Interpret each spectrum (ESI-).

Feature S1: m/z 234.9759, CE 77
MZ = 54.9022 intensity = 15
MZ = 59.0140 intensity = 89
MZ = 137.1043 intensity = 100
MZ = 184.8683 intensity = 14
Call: Reads as inorganic or metal-containing ion. This scan alone may not settle the call. Confidence 0.78. The spectrum may be mixed. Retention 5.8 min.

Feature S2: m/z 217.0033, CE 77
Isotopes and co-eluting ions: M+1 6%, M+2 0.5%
MZ = 59.0139 intensity = 100 id = C2H3O2-
MZ = 174.9928 intensity = 32 id = C2H7O7S- (loss of C2H2O)
MZ = 217.0032 intensity = 9 id = precursor
Call: Ion formula probably C4H9O8S-. This ion alone may not settle the call. Confidence 0.62. Retention 5.8 min.

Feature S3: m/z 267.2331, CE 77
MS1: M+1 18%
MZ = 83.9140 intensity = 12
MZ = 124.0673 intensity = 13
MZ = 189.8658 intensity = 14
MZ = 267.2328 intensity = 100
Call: Ion formula probably C17H31O2-. Retention 5.7 min.

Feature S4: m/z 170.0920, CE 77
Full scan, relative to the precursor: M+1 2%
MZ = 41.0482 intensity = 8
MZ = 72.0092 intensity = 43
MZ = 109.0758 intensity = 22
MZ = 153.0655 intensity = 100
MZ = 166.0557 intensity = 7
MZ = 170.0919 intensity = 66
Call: Precursor loses NH3 to 153.0655. Retention 5.8 min.

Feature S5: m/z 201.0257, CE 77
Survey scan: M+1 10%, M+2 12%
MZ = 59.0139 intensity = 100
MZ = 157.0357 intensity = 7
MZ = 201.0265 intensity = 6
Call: Candidate ion formulas, none certain: C5H13O4S2- 0.22. Retention 5.7 min.

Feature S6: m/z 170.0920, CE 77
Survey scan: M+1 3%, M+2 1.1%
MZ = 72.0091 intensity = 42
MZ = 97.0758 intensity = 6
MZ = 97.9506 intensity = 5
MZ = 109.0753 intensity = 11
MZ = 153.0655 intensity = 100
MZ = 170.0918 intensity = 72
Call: Precursor loses NH3 to 153.0655. Retention 5.7 min.

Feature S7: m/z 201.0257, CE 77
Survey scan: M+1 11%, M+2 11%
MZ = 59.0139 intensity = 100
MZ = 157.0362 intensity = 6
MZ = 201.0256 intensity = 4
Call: Candidate ion formulas, none certain: C5H13O4S2- 0.12. Retention 5.7 min.

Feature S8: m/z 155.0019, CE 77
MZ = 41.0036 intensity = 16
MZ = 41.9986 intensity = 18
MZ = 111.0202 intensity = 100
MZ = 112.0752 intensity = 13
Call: Ion formula probably C3H7O5S-. This ion alone may not settle the call. Much of the strong signal is not assigned to this ion. The spectrum may be mixed. Retention 5.7 min.

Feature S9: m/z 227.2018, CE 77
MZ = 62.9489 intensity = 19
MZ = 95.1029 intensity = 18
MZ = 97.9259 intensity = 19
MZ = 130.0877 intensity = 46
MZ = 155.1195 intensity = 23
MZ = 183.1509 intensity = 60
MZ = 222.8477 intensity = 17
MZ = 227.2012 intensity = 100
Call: Ion formula probably C14H27O2-. The spectrum may be mixed. Retention 5.7 min.

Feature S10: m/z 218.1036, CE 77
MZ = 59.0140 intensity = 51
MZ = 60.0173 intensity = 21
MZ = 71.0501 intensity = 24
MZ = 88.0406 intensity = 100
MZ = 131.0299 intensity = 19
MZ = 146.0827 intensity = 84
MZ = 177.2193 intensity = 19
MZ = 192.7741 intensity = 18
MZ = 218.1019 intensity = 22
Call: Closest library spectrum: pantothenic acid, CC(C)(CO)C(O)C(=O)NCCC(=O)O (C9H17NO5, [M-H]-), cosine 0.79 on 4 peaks; too weak to name it. Retention 5.7 min.

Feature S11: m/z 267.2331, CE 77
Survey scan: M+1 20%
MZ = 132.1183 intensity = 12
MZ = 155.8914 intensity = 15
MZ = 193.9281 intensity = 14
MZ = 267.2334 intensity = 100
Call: Ion formula probably C17H31O2-. Retention 5.8 min.

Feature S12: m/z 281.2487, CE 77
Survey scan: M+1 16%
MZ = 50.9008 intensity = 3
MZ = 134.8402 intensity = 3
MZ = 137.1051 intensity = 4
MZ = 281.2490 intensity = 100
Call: Ion formula C18H33O2-; adduct and structure open. Retention 5.7 min.

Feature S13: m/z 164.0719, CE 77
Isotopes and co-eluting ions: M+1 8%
MZ = 72.0091 intensity = 37 id = C2H2NO2- (loss of C7H8)
MZ = 126.8824 intensity = 29
MZ = 147.0460 intensity = 100 id = C9H7O2- (loss of NH3)
MZ = 164.0722 intensity = 37 id = precursor
Call: Tentatively Phenylalanine, NC(Cc1ccccc1)C(=O)O (C9H11NO2, [M-H]-). Confidence 0.56. Retention 5.7 min.
Structure candidates for C9H11NO2 [M-H]-, most likely first: Phenylalanine, NC(Cc1ccccc1)C(=O)O (0.56); something else (0.44)

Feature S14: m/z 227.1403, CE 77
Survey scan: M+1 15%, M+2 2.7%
MZ = 61.9886 intensity = 44
MZ = 138.9254 intensity = 26
MZ = 183.1511 intensity = 33 id = C10H19N2O- (loss of CO2)
MZ = 227.1401 intensity = 100 id = precursor
Call: Ion formula probably C11H19N2O3-. Confidence 0.79. Retention 5.7 min.

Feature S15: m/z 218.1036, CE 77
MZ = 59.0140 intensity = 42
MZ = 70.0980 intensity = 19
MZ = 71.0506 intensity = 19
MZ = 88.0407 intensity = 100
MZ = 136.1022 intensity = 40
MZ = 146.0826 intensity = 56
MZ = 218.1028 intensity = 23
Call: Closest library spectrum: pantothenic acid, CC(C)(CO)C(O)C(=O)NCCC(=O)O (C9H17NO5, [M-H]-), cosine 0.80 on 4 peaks; too weak to name it. Retention 5.7 min.

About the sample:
Source: Escherichia coli
Mass spectrometer: Thermo Orbitrap Exploris 240
Material: bacterial cell pellet
Strain: clinical isolate
Time: 0 h
Treatment: untreated growth control
Dataset: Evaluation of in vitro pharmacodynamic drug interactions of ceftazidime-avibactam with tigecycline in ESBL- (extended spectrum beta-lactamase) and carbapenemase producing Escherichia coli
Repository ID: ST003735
